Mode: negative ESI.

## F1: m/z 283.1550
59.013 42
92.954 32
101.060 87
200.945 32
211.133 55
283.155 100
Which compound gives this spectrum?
Ion formula C15H23O5-; adduct and structure open. The spectrum may be mixed. Retention time: 0.5 min. Collision energy 40.

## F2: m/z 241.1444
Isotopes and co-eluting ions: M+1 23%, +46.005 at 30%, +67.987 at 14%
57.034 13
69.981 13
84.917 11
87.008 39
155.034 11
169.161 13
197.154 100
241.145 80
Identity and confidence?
Likely formula C13H22O4 ([M-H]-, ion C13H21O4-). This scan alone may not settle the call. Retention time: 0.5 min. Collision energy 40.
Fragment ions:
- 57.034 = C3H5O-
- 169.161 = C11H21O- (loss of C2O3)
- 197.154 = C12H21O2- (loss of CO2)
- 241.145 = C13H21O4- (precursor)

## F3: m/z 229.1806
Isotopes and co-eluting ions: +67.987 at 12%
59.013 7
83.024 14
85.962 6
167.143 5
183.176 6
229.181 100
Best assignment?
Tentative composition C13H25O3-. Retention time: 0.5 min. Collision energy 40.

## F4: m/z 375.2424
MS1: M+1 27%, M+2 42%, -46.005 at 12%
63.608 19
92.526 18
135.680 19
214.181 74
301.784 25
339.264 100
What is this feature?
Tentative composition C19H36ClN2O3-. Retention time: 0.6 min. Collision energy 40.
Fragment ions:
- 214.181 = C12H24NO2-
- 339.264 = C19H35N2O3- (loss of HCl)

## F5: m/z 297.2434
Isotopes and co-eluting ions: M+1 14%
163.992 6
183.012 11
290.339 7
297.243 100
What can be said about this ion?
Tentative composition C18H33O3-. Retention time: 1.3 min. Collision energy 40.

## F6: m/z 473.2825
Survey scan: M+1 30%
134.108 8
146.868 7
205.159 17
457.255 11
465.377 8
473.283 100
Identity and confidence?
Tentative composition C28H42O4P-. This scan alone may not settle the call. Retention time: 1.5 min. Collision energy 40.

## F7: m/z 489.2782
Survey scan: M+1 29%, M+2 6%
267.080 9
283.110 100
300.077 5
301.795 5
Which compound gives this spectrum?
Likely formula C28H43O5P ([M-H]-, ion C28H42O5P-). This scan alone may not settle the call. Retention time: 1.8 min. Collision energy 40.
Fragment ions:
- 267.080 = C13H16O4P-
- 283.110 = C14H20O4P-

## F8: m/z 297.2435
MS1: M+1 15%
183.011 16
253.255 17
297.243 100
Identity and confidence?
Tentative composition C18H33O3-. This scan alone may not settle the call. Retention time: 1.8 min. Collision energy 40.

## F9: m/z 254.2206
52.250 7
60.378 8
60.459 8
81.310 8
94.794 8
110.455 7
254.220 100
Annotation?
Tentative composition C16H29O2-. What was isolated is the M+1 isotope of that ion. Retention time: 2.1 min. Collision energy 40.

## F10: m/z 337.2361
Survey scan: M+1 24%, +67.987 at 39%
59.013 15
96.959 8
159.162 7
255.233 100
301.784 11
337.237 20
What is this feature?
Tentative composition C18H34NaO4-. Another ion of the same compound would help confirm this. Retention time: 2.8 min. Collision energy 40.
Fragment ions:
- 255.233 = C16H31O2- (loss of C2H3NaO2)
- 337.237 = C18H34NaO4- (precursor)

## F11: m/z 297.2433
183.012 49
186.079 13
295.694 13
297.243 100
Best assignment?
Likely formula C18H34O3 ([M-H]-, ion C18H33O3-). Retention time: 2.9 min. Collision energy 40.

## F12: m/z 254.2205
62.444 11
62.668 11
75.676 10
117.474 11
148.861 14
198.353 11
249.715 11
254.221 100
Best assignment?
Tentative composition C16H29O2-. What was isolated is the M+1 isotope of that ion. Retention time: 2.9 min. Collision energy 40.

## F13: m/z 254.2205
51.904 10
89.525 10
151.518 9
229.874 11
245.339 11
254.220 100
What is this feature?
Tentative composition C16H29O2-. What was isolated is the M+1 isotope of that ion. Retention time: 3.1 min. Collision energy 40.

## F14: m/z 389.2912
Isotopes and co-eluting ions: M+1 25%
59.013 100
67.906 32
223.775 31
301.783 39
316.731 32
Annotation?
Tentative composition C21H41O6-. Another ion of the same compound would help confirm this. Some main peaks are unassigned, so the spectrum may be mixed. Retention time: 3.4 min. Collision energy 40.

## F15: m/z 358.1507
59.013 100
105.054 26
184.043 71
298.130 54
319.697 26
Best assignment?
Tentative composition C16H24NO8-. Retention time: 3.5 min. Collision energy 40.

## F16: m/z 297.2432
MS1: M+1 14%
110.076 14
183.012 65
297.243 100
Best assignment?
Tentative composition C18H33O3-. This scan alone may not settle the call. Retention time: 3.7 min. Collision energy 40.

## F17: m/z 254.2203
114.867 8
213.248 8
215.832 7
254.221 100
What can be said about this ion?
Tentative composition C16H29O2-. What was isolated is the M+1 isotope of that ion. Retention time: 3.8 min. Collision energy 40.

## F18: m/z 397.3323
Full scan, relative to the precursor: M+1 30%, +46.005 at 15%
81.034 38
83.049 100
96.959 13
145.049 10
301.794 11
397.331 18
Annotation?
Tentative composition C24H45O4-. Retention time: 3.9 min. Collision energy 40.

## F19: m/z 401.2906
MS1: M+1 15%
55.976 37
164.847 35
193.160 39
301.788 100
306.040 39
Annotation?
Tentative composition C22H41O6-. This scan alone may not settle the call. Some main peaks are unassigned, so the spectrum may be mixed. Retention time: 3.9 min. Collision energy 40.

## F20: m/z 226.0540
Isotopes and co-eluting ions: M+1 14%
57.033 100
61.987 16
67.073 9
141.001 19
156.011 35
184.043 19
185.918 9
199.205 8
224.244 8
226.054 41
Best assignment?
Ion formula C10H12NO3S-; adduct and structure open. This scan alone may not settle the call. Retention time: 4.2 min. Collision energy 40.

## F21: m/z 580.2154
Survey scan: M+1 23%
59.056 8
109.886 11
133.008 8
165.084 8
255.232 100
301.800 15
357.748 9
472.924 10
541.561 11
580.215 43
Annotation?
Ranked ion formulas (unconfirmed): C24H39NO13P- (42% of fragment height). Retention time: 4.2 min. Collision energy 40.

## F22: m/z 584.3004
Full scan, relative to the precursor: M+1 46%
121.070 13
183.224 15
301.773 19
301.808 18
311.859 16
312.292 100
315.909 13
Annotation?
Ranked ion formulas (unconfirmed): C29H47NO9P- (30% of fragment height). Retention time: 4.4 min. Collision energy 40.

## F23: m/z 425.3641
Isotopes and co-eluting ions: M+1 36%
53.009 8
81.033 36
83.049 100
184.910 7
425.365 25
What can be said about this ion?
Tentative composition C26H49O4-. Retention time: 4.5 min. Collision energy 40.

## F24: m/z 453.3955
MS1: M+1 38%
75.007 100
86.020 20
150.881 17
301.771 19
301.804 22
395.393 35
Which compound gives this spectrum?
Tentative composition C28H53O4-. Retention time: 4.5 min. Collision energy 40.

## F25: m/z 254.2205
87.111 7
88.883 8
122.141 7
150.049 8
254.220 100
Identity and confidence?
Tentative composition C16H29O2-. What was isolated is the M+1 isotope of that ion. Retention time: 4.5 min. Collision energy 40.

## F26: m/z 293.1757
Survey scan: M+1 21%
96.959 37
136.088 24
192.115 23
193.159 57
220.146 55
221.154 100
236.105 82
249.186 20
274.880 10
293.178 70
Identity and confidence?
Neutral losses: CO2 to 249.186. Retention time: 4.6 min. Collision energy 40.

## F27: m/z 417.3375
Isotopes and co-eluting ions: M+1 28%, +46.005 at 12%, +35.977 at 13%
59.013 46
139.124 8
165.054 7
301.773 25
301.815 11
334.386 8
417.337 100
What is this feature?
Tentative composition C27H45O3-. Retention time: 4.6 min. Collision energy 40.

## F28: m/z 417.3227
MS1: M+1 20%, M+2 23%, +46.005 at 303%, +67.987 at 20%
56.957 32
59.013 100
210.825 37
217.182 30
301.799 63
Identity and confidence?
Tentative composition C23H45O6-. Another ion of the same compound would help confirm this. Some main peaks are unassigned, so the spectrum may be mixed. Retention time: 4.8 min. Collision energy 40.

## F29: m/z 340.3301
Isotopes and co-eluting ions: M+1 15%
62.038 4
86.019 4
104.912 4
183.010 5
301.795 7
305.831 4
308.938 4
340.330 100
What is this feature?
Tentative composition C22H43O2-. What was isolated is the M+1 isotope of that ion. Retention time: 4.8 min. Collision energy 40.

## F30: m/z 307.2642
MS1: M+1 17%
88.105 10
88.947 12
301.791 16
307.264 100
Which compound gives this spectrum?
Tentative composition C20H35O2-. May be an in-source fragment. Retention time: 4.8 min. Collision energy 40.

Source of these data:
Mass spectrometer: Thermo Q Exactive HF hybrid Orbitrap
Run type: blank
Dataset: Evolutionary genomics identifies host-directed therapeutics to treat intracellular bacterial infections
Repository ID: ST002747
